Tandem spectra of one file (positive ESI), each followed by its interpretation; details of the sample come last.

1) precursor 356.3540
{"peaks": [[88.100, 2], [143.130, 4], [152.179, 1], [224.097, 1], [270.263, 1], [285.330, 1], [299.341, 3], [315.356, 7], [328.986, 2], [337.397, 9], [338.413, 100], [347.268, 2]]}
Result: Best ion formula, uncertain: C22H46NO2+. Much of the strong signal is not assigned to this ion. Retention time: 871 s.

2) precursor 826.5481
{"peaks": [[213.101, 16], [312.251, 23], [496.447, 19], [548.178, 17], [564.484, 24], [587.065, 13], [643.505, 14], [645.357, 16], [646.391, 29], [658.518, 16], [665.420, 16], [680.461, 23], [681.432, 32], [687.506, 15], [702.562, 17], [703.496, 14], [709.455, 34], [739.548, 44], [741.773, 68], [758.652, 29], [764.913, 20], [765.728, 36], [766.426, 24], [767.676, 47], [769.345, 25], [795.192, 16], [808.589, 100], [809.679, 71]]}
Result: Best ion formula, uncertain: C41H81NO13P+. This ion alone may not settle the call. Retention time: 885 s.

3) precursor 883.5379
{"peaks": [[269.211, 2], [283.068, 4], [284.058, 2], [293.260, 6], [311.314, 7], [313.295, 12], [326.891, 2], [339.212, 2], [367.305, 27], [465.351, 2], [491.394, 2], [515.311, 2], [550.588, 2], [579.425, 2], [584.355, 2], [601.465, 2], [622.656, 6], [623.482, 100, "C37H68O5P+"], [624.563, 2], [627.117, 2], [641.584, 4], [798.766, 10], [823.647, 3], [825.666, 4], [837.347, 2], [851.683, 2], [862.047, 4], [865.387, 2]]}
Result: Likely the lipid PI 38:6 (C47H79O13P, [M+H]+). This scan alone may not settle the call. (p = 0.90). Retention time: 884 s.

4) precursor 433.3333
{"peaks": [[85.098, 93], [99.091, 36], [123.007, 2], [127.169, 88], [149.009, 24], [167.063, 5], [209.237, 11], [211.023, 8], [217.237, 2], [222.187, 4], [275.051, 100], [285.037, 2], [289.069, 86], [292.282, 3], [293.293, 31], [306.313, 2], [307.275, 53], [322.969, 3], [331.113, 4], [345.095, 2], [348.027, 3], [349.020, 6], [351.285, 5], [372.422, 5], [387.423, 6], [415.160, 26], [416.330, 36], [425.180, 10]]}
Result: Best ion formula, uncertain: C27H45O4+. This scan alone may not settle the call. Much of the strong signal is not assigned to this ion. Retention time: 869 s.

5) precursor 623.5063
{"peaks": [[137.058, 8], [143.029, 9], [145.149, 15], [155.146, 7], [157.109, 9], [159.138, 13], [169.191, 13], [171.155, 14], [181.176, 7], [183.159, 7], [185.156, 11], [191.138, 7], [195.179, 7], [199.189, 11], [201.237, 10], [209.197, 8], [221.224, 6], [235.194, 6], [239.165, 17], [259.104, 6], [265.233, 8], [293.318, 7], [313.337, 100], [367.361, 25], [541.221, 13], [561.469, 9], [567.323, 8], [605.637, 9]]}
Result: Composition C41H67O4+; not identified further. This scan alone may not settle the call. Much of the strong signal is not assigned to this ion. Retention time: 874 s.

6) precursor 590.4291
{"peaks": [[121.066, 22, "C8H9O+"], [124.863, 5], [133.087, 100], [142.817, 5], [147.081, 10, "C10H11O+"], [149.097, 6, "C10H13O+"], [150.086, 5], [150.098, 5], [162.093, 4, "C10H12NO+"], [165.092, 30, "C10H13O2+"], [175.098, 9, "C8H15O4+"], [177.114, 15], [209.119, 9, "C12H17O3+"], [209.937, 5], [222.252, 6], [247.208, 40, "C17H27O+"], [257.789, 5], [282.119, 5], [291.233, 73, "C19H31O2+"], [390.222, 5], [391.936, 5], [414.898, 5], [419.683, 5], [442.051, 6]]}
Result: Tentatively CCCCCCCCCc1ccc(OCCOCCOCCOCCOCCOCCOCCOCCO)cc1 or a related isomer (C31H56O9, [M+NH4]+). (p = 0.52). Retention time: 874 s.
Structure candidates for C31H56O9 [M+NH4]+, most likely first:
- CCCCCCCCCc1ccc(OCCOCCOCCOCCOCCOCCOCCOCCO)cc1: 33%
- CCC(C)CCC(CC)c1ccc(OCCOCCOCCOCCOCCOCCOCCOCCO)cc1: 4%
- CCCCCCC(C)(C)c1ccc(OCCOCCOCCOCCOCCOCCOCCOCCO)cc1: 4%
- CCCCC(CCCC)c1ccc(OCCOCCOCCOCCOCCOCCOCCOCCO)cc1: 3%
- other: 56%

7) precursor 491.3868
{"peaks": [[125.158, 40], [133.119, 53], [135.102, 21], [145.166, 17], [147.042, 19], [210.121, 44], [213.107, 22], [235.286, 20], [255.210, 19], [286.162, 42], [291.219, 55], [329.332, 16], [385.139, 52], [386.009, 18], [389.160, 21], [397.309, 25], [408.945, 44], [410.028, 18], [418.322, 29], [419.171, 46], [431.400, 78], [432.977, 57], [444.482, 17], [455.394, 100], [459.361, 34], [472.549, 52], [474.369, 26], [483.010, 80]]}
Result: Composition C29H51N2O4+; not identified further. This scan alone may not settle the call. Much of the strong signal is not assigned to this ion. Retention time: 872 s.

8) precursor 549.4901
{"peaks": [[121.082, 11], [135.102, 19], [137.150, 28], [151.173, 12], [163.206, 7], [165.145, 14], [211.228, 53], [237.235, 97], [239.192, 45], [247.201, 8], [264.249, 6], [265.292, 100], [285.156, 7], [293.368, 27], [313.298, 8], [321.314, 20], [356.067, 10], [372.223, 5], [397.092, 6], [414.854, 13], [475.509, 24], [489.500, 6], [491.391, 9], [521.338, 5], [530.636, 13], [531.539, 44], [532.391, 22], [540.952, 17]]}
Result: Composition C35H65O4+; not identified further. This scan alone may not settle the call. Much of the strong signal is not assigned to this ion. Retention time: 880 s.

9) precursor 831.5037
{"peaks": [[264.997, 2], [282.984, 100, "C5H9NaO10P+"], [505.359, 1], [549.513, 33], [571.482, 25], [575.319, 1], [589.565, 4], [595.469, 1], [645.504, 3], [646.620, 4], [743.528, 1], [744.589, 2], [746.030, 2], [771.123, 2], [813.670, 1]]}
Result: Likely the lipid PI 32:1 (C41H77O13P, [M+Na]+). This scan alone may not settle the call. (p = 0.72). Retention time: 888 s.

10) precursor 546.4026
{"peaks": [[90.004, 7], [121.066, 36, "C8H9O+"], [131.072, 5, "C6H11O3+"], [133.087, 100], [147.081, 12, "C10H11O+"], [165.092, 41, "C10H13O2+"], [172.935, 5], [177.113, 28], [209.118, 17, "C12H17O3+"], [247.207, 43, "C17H27O+"], [262.256, 10], [264.741, 5], [271.153, 6], [291.234, 78, "C19H31O2+"], [315.178, 5], [370.271, 5], [403.234, 18, "C20H35O8+ (C9H21N lost)"], [461.879, 5], [495.989, 5], [496.093, 5], [508.193, 5], [529.382, 5]]}
Result: Tentatively CCCCCCCCCc1ccc(OCCOCCOCCOCCOCCOCCOCCO)cc1 or a related isomer (C29H52O8, [M+NH4]+). (p = 0.51). Retention time: 875 s.
Structure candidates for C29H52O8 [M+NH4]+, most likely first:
- CCCCCCCCCc1ccc(OCCOCCOCCOCCOCCOCCOCCO)cc1: 21%
- CCCCCCC(C)(C)c1ccc(OCCOCCOCCOCCOCCOCCOCCO)cc1: 17%
- other: 62%

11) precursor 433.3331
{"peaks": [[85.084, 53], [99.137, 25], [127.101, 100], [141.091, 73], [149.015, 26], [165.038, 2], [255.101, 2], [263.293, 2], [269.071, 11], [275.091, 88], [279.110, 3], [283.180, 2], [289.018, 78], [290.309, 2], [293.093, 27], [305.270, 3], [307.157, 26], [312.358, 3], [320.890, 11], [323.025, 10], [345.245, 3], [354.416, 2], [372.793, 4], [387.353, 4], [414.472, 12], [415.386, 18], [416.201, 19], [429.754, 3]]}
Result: Best ion formula, uncertain: C27H45O4+. Much of the strong signal is not assigned to this ion. Retention time: 890 s.

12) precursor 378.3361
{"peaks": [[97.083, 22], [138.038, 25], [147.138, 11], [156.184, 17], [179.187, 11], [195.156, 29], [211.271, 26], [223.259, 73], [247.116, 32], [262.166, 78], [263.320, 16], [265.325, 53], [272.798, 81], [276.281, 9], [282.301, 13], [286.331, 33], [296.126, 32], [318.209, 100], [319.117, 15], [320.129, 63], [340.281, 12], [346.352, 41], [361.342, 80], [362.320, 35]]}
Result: Best ion formula, uncertain: C22H45NNaO2+. This ion alone may not settle the call. Much of the strong signal is not assigned to this ion. Retention time: 885 s.

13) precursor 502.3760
{"peaks": [[93.904, 6], [121.065, 39, "C8H9O+"], [133.087, 100], [133.113, 7], [147.081, 10, "C10H11O+"], [161.801, 6], [165.092, 70, "C10H13O2+"], [177.113, 23], [196.093, 6], [209.118, 37, "C12H17O3+"], [213.903, 6], [247.207, 49, "C17H27O+"], [249.213, 7], [256.756, 7], [261.312, 6], [264.271, 7], [271.326, 6], [291.233, 79], [315.183, 7], [322.940, 7], [323.976, 6], [359.208, 58, "C18H31O7+ (C9H21N lost)"], [407.778, 7], [425.260, 6], [436.753, 7], [439.416, 7], [485.351, 11, "C27H49O7+ (NH3 lost)"]]}
Result: Tentatively CCCCCCCCCc1ccc(OCCOCCOCCOCCOCCOCCO)cc1 or a related isomer (C27H48O7, [M+NH4]+). (p = 0.51). Retention time: 872 s.
Structure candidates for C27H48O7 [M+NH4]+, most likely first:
- CCCCCCCCCc1ccc(OCCOCCOCCOCCOCCOCCO)cc1: 37%
- CCCCCCC(C)(C)c1ccc(OCCOCCOCCOCCOCCOCCO)cc1: 29%
- CCC(C)CCC(CC)c1ccc(OCCOCCOCCOCCOCCOCCO)cc1: 4%
- other: 30%

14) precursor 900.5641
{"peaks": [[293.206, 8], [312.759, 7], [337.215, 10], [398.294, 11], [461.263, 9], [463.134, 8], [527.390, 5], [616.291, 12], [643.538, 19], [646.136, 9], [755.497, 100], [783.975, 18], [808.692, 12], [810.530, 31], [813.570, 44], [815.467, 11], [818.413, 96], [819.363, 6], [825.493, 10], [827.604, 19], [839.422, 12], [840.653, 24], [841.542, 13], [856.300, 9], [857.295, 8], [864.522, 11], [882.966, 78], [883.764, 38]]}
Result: Best ion formula, uncertain: C47H83NO13P+. This scan alone may not settle the call. Much of the strong signal is not assigned to this ion. Retention time: 887 s.

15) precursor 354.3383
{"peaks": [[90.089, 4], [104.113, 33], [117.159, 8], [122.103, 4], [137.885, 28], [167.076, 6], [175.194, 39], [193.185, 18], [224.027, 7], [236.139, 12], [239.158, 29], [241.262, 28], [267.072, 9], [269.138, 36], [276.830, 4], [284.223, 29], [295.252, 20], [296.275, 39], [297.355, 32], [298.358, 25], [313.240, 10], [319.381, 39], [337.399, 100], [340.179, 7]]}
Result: Composition C22H44NO2+; not identified further. This scan alone may not settle the call. Much of the strong signal is not assigned to this ion. Retention time: 880 s.

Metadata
Organism or sample type: Homo sapiens
Acquired on: LTQ Orbitrap Velos
Strain: HEK293T
Material: cells
Treatment: viral protein orf6 plasmid
Time: 48 h
Title: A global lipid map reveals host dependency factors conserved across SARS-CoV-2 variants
